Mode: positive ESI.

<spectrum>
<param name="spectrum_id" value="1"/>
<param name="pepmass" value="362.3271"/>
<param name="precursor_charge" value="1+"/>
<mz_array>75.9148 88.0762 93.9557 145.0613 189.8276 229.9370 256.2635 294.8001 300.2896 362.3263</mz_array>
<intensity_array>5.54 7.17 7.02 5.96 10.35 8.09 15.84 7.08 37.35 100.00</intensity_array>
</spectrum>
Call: Best ion formula, uncertain: C20H44NO4+. Confidence 0.72. RT 49.4 min.
Fragment ions: 362.3263 C20H44NO4+ precursor; 300.2896 C18H38NO2+ (loss of C2H6O2); 256.2635 C16H34NO+; 88.0762 C4H10NO+
Possible structures for C20H43NO4 [M+H]+ (probability): CCCCCCCCCCCCN(CCOCCO)CCOCCO (0.17); something else (0.83)

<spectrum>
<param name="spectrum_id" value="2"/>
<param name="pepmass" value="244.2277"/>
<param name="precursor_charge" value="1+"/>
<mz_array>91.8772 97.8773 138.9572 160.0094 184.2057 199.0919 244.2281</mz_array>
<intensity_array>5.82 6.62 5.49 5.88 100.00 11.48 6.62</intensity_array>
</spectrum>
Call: C14H30NO2+; most likely C14H29NO2 as [M+H]+. No structure assigned. Confidence 0.79. RT 49.5 min.
Fragment ions: 244.2281 C14H30NO2+ precursor; 184.2057 C12H26N+ (loss of C2H4O2)

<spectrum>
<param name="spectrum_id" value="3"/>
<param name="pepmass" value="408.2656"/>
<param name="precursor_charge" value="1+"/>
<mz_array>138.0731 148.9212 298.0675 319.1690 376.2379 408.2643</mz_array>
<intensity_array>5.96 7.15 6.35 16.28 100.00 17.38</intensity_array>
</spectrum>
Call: Ranked ion formulas (unconfirmed): C25H34N3O2+ 0.39. RT 49.2 min.

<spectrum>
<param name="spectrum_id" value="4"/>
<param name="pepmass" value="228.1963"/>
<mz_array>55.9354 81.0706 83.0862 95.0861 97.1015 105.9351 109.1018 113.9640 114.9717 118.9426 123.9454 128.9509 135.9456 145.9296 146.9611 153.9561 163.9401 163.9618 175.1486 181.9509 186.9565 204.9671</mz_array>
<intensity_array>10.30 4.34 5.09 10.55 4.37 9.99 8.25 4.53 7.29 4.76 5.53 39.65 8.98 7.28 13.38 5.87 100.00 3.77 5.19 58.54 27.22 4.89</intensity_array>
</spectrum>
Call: Reads as inorganic or metal-containing ion. Confidence 0.80. RT 49.6 min.

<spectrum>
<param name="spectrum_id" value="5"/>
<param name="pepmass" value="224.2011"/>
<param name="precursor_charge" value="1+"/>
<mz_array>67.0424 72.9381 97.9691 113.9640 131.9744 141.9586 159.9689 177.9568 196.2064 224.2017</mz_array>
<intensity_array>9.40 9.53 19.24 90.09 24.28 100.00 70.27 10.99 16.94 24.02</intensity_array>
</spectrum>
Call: Reads as inorganic or metal-containing ion. Confidence 0.80. RT 48.1 min.

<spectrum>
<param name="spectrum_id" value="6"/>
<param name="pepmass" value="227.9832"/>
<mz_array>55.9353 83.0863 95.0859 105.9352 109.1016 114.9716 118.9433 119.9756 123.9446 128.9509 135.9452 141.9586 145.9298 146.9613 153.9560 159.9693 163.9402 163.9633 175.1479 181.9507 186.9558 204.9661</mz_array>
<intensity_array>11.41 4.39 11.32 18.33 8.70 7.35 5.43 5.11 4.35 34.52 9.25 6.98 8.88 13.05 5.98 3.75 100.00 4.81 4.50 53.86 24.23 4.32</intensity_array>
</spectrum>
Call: Reads as inorganic or metal-containing ion. Confidence 0.80. RT 49.5 min.

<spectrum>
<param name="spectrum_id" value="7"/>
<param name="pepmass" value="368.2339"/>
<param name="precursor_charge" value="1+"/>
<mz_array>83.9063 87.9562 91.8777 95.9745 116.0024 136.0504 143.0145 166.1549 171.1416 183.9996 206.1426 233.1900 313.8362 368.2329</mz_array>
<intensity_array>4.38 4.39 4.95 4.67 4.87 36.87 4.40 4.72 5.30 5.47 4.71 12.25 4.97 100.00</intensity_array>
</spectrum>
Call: Best ion formula, uncertain: C22H30N3O2+. This ion alone may not settle the call. Confidence 0.78. RT 49.7 min.
Fragment ions: 368.2329 C22H30N3O2+ precursor; 233.1900 C16H25O+; 206.1426 C12H18N2O+•; 136.0504 C6H6N3O+

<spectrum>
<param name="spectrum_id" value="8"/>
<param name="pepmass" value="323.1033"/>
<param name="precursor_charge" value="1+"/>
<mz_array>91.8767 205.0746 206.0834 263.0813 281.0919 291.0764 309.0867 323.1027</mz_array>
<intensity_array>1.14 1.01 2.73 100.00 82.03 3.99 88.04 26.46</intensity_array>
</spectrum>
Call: [M+H]+ of C18H14N2O4; best candidate, uncertain: COC(=O)c1cc2c([nH]c3ccccc32)c(-c2ccc(CO)o2)n1. Confidence 0.64. RT 49.0 min.
Fragment ions: 323.1027 C18H15N2O4+ precursor; 309.0867 C17H13N2O4+ (loss of CH2); 281.0919 C16H13N2O3+ (loss of C2H2O); 263.0813 C16H11N2O2+ (loss of C2H4O2)
Possible structures for C18H14N2O4 [M+H]+ (probability): COC(=O)c1cc2c([nH]c3ccccc32)c(-c2ccc(CO)o2)n1 (0.64); something else (0.36)

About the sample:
Source: Streptomyces coelicolor
Acquired on: Diones UltiMate 3000
Preparation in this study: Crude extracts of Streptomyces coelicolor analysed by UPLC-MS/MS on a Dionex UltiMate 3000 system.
Project: Streptomyces data August 2019
